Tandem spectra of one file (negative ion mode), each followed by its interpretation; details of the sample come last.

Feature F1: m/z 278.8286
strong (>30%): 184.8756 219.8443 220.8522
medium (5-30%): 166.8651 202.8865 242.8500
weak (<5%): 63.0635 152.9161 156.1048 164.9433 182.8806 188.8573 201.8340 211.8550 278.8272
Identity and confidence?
Likely inorganic or metal-containing ion. Retention 3.4 min. Collision energy 35.

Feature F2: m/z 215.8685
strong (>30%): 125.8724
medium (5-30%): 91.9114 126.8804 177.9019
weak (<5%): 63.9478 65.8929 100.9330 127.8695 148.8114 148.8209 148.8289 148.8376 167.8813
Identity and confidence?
Likely inorganic or metal-containing ion. Retention 3.5 min. Collision energy 35.

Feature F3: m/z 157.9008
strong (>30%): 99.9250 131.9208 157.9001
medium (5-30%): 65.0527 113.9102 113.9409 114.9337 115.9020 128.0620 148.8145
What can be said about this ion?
Likely inorganic or metal-containing ion. The spectrum may be mixed. Retention 3.6 min. Collision energy 35.

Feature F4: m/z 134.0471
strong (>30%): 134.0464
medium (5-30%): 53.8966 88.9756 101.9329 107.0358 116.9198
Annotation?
Best ion formula, uncertain: C5H4N5-. Possibly formed in the source. Retention 3.7 min. Collision energy 35.

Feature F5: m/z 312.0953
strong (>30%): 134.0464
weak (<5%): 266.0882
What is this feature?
[M+HCOO]- of C10H13N5O4; best candidate, uncertain: Adenosine, Nc1ncnc2c1ncn2C1OC(CO)C(O)C1O. Likely class: Purine nucleosides. Retention 3.7 min. Collision energy 35.
Peak formulas, by exact mass: 134.0464 C5H4N5-
Candidates for C10H13N5O4 [M+HCOO]-, with the chance of each: Adenosine, Nc1ncnc2c1ncn2C1OC(CO)C(O)C1O (0.64) | not listed (0.36)

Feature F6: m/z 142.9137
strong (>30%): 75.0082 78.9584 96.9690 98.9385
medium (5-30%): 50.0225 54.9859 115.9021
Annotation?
Likely inorganic or metal-containing ion. Retention 3.8 min. Collision energy 35.

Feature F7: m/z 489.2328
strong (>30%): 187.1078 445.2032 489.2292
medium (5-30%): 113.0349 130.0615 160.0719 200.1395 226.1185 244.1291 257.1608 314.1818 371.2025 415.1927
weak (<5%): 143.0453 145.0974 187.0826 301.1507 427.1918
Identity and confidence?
Unassigned. Retention 4.0 min. Collision energy 35.

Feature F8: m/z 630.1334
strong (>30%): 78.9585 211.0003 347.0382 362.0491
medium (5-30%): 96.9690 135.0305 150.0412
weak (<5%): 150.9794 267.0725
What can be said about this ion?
Not annotated. Retention 4.1 min. Collision energy 35.

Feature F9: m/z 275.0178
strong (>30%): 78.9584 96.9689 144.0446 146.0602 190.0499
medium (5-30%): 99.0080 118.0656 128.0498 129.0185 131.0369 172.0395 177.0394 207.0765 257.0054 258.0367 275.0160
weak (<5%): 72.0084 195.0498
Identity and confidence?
Composition C6H12O10P-; not identified further. Much of the strong signal is not assigned to this ion. Retention 4.1 min. Collision energy 35.

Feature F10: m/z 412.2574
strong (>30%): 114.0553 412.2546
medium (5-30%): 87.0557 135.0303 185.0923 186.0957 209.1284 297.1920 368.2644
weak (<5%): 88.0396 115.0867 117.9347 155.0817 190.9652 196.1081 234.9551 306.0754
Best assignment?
Best ion formula, uncertain: C19H34N5O5-. Retention 4.2 min. Collision energy 35.
Peak formulas, by exact mass: 87.0557 C3H7N2O- | 114.0553 C5H8NO2- | 135.0303 C5H3N4O- | 185.0923 C8H13N2O3- | 209.1284 C11H17N2O2- | 297.1920 C14H25N4O3- | 368.2644 C18H34N5O3- | 412.2546 C19H34N5O5- precursor

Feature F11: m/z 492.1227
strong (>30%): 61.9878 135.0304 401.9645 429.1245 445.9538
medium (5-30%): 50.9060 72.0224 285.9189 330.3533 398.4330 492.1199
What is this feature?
Candidate ion formulas, none certain: C16H30NO12S2- (score 0.18, explains 47%). Retention 4.2 min. Collision energy 35.

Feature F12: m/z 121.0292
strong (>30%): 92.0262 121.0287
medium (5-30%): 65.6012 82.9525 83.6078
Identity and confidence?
Likely formula C7H6O2 ([M-H]-, ion C7H5O2-). Likely class: Organooxygen compounds. A better scan would help confirm this. Retention 4.3 min. Collision energy 35.
Peak formulas, by exact mass: 92.0262 C6H4O-• | 121.0287 C7H5O2- precursor
Candidates for C7H6O2 [M-H]-, with the chance of each: 4-hydroxybenzaldehyde, O=Cc1ccc(O)cc1 (0.37) | 3-Hydroxybenzaldehyde, O=Cc1cccc(O)c1 (0.13) | 2-Hydroxybenzaldehyde, O=Cc1ccccc1O (0.10) | not listed (0.40)

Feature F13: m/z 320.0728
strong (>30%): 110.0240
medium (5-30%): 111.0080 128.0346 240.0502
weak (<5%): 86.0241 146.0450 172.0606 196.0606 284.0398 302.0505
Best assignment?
Candidate ion formulas, none certain: C12H19NO5PS- (score 0.27, explains 73%); C10H14N3O9- (score 0.10, explains 91%). The spectrum may be mixed. Retention 4.3 min. Collision energy 35.

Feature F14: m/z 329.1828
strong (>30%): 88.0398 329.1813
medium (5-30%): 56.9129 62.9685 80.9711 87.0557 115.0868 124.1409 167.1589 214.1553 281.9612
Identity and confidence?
Candidate ion formulas, none certain: C14H25N4O5- (score 0.18, explains 55%). Retention 4.4 min. Collision energy 35.

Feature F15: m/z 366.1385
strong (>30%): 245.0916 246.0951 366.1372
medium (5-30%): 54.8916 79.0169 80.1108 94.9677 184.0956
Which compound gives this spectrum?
Best ion formula, uncertain: C17H21N2O7-. The selected precursor is its M+1 isotope peak. Retention 4.4 min. Collision energy 35.

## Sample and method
Source: Homo sapiens
Mass spectrometer: Thermo Fusion Tribrid Orbitrap
Sample: material: colon biopsy; treatment: before FMT-AID; clinical group: ulcerative colitis; chromatography: Reversed phase; ACQUITY UPLC CSH C18 (100 x 1 mm, 1.7 um); sample source: Biopsy; factor: Pre-FMT
Dataset: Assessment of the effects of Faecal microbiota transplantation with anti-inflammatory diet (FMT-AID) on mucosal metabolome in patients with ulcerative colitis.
